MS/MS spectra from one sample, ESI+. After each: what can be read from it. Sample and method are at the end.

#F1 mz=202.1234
(202.1232, 100.0) [C13H16NO+ precursor], (174.0918, 44.8) [C11H12NO+ (loss of C2H4)], (175.0953, 3.8), (173.0841, 1.7), (145.0886, 1.1), (102.0919, 0.8)
Interpretation: Tentatively 6-ethoxy-2,4-dimethylquinoline, CCOc1ccc2nc(C)cc(C)c2c1 (C13H15NO, [M+H]+). Likely class: Quinolines and derivatives. RT 9.5 min.
Ranked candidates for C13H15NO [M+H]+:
6-ethoxy-2,4-dimethylquinoline, CCOc1ccc2nc(C)cc(C)c2c1, p=67%
something else, p=33%

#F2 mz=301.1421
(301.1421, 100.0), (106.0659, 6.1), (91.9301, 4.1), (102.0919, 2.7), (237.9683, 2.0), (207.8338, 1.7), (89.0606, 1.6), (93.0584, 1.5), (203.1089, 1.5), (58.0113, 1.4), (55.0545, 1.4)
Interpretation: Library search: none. No formula scored well. By mass alone: 106.0659 C7H8N+, 89.0606 C4H9O2+, 55.0545 C4H7+. Often a marker: 89.0606 (polyethylene glycol unit); isomers are possible. RT 9.5 min.

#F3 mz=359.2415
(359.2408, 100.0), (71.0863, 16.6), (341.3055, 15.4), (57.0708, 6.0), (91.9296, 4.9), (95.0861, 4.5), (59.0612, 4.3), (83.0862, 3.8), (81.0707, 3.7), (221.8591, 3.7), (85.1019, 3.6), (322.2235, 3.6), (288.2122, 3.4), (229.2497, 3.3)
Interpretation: Composition C17H36NaO6+; not identified further. Another ion of the same compound would help confirm this. RT 9.5 min.

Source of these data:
Organism or sample type: Homo sapiens
Mass spectrometer: Q-Exactive
Preparation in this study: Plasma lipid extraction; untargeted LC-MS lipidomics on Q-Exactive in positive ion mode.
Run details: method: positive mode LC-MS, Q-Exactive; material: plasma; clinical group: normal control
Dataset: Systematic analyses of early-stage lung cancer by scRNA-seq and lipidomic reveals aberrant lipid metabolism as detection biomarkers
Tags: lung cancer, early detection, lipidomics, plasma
